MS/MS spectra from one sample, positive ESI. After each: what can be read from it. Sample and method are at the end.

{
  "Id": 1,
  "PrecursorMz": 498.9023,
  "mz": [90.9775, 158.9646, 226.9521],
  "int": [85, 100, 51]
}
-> Likely salt cluster ion: C7H3O10F6Na6+. (p = 0.96). Energy setting: 30.

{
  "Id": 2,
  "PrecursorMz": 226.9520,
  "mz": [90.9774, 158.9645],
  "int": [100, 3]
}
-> Likely salt cluster ion: C3H3O6Na4+. (p = 0.97). Energy setting: 30.

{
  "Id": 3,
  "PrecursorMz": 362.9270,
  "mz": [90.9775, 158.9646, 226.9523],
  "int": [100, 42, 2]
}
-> Likely salt cluster ion: C5H5O10Na6+. (p = 0.94). Energy setting: 30.

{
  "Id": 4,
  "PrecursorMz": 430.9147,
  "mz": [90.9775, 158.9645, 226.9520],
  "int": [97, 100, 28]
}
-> Likely salt cluster ion: C6H6O12Na7+. (p = 0.84). Energy setting: 30.

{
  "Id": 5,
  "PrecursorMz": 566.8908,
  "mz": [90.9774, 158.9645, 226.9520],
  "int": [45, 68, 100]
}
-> Likely inorganic or metal-containing ion. (p = 0.80). Energy setting: 30.

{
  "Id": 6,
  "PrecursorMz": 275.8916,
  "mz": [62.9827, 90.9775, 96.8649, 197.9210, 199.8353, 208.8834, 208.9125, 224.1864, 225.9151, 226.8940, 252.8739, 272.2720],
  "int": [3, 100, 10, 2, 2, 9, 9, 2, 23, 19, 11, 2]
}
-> Likely inorganic or metal-containing ion. (p = 0.80). Energy setting: 30.

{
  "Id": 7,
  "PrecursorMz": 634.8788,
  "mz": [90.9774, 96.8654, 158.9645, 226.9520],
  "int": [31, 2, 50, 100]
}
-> Likely inorganic or metal-containing ion. (p = 0.80). Energy setting: 30.

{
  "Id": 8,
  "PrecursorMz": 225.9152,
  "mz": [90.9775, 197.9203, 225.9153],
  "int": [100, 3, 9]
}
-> Likely inorganic or metal-containing ion. (p = 0.65). Energy setting: 30.

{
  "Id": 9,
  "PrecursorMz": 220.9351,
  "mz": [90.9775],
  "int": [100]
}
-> Likely inorganic or metal-containing ion. (p = 0.65). Energy setting: 30.

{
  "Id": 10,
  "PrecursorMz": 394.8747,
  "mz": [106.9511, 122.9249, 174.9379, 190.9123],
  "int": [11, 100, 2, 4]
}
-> Likely inorganic or metal-containing ion. (p = 0.80). Energy setting: 30.

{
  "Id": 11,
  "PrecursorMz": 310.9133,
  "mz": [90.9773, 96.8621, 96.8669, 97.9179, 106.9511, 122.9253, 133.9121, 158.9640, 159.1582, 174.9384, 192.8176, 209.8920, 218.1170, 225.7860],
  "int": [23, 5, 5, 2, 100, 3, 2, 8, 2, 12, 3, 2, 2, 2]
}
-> Likely inorganic or metal-containing ion. (p = 0.80). Energy setting: 30.

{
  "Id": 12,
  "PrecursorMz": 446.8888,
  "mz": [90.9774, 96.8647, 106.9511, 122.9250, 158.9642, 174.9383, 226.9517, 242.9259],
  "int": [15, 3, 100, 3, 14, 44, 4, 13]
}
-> Likely inorganic or metal-containing ion. (p = 0.80). Energy setting: 30.

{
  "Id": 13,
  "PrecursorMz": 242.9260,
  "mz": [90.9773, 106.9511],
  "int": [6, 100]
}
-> Likely salt cluster ion: C3H3O6Na3K+. (p = 0.97). Energy setting: 30.

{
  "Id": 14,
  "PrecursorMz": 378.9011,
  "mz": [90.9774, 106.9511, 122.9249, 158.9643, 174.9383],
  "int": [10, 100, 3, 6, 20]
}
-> Likely inorganic or metal-containing ion. (p = 0.80). Energy setting: 30.

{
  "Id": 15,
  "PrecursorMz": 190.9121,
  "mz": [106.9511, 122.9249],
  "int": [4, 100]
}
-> Likely salt cluster ion: C2H2O4NaK2+. (p = 0.94). Energy setting: 30.

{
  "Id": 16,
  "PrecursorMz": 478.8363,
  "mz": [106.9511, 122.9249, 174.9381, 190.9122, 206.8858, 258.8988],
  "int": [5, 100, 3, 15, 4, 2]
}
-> Likely inorganic or metal-containing ion. (p = 0.80). Energy setting: 30.

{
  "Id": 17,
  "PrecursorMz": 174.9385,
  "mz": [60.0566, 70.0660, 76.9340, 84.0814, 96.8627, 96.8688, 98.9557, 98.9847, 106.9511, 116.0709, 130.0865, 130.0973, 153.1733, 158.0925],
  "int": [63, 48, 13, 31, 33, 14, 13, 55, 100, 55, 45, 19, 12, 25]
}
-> No confident match or formula. Energy setting: 30.

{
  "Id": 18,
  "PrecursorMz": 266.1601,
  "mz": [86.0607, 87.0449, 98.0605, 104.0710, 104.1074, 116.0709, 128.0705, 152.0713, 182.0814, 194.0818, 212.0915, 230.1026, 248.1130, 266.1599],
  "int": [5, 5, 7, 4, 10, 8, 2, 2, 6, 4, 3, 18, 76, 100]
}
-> Mass differences fit C6H10O5 to 104.1074. Fragments with one fitting formula: 116.0709 C5H10NO2+, 104.1074 C5H14NO+, 104.0710 C4H10NO2+, 87.0449 C4H7O2+, 86.0607 C4H8NO+. Energy setting: 30.

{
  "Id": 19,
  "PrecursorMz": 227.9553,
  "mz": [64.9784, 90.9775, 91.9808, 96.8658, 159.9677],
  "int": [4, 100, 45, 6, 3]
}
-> Likely inorganic or metal-containing ion. (p = 0.80). Energy setting: 30.

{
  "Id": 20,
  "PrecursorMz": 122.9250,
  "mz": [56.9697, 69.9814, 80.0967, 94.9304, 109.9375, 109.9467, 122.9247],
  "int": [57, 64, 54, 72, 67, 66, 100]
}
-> Likely inorganic or metal-containing ion. (p = 0.65). Energy setting: 30.

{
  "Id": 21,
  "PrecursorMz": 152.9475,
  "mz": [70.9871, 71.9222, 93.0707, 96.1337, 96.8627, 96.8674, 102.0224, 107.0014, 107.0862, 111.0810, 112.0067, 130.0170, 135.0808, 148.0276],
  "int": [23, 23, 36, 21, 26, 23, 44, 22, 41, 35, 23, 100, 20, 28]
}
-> Not annotated. Energy setting: 30.

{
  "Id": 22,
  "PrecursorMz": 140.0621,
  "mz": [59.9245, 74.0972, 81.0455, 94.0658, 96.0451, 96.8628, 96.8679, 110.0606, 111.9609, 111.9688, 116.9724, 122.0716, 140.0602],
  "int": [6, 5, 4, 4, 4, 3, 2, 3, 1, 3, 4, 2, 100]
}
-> Best ion formula, uncertain: C7H8NO2+. The selected precursor is its M+2 isotope peak. Energy setting: 30.

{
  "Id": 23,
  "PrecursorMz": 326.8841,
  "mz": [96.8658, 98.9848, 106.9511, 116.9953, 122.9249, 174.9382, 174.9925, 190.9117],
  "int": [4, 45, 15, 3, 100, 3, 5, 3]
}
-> Likely inorganic or metal-containing ion. (p = 0.65). Energy setting: 30.

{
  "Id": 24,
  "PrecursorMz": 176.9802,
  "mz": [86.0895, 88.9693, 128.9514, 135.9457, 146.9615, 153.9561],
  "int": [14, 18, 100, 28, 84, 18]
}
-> Likely inorganic or metal-containing ion. (p = 0.80). Energy setting: 30.

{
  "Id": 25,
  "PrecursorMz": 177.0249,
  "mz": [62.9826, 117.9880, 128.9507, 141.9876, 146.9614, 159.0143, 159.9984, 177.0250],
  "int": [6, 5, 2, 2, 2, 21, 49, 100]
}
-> Mass differences fit NH3 to 159.9984, H2O to 159.0143. Ranked ion formulas (unconfirmed): C4H6FN4OS+, score 0.81. Top candidate: [M+H]+ of C4H5FN4OS. If C4H6FN4OS+: main product ions: 159.9984 C4H3FN3OS+, 159.0143 C4H4FN4S+, 141.9876 C4HFN3S+. Energy setting: 30.

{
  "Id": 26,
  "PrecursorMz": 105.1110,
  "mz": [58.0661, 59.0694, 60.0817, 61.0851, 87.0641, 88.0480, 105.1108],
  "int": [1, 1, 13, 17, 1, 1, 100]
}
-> Not annotated. Energy setting: 30.

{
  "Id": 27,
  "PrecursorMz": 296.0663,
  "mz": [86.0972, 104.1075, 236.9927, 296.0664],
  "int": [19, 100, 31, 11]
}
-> Likely Glycero-3-phosphocholine, C[N+](C)(C)CCOP(=O)([O-])OCC(O)CO (C8H20NO6P, [M+K]+). Likely class: Glycerophospholipids. (p = 0.87). Energy setting: 30.
Candidates for C8H20NO6P [M+K]+, with the chance of each: 87% Glycero-3-phosphocholine, C[N+](C)(C)CCOP(=O)([O-])OCC(O)CO; 13% not listed
Peak formulas, by exact mass: 86.0972 C5H12N+; 104.1075 C5H14NO+ choline; 296.0664 C8H20KNO6P+ (precursor)

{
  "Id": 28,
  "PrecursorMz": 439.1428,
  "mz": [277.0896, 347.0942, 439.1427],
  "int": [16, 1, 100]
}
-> Best ion formula, uncertain: C15H28NaO13+. Energy setting: 30.

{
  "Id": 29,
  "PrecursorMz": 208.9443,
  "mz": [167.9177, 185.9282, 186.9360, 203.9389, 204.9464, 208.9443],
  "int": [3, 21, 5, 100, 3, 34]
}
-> Likely inorganic or metal-containing ion. (p = 0.80). Energy setting: 30.
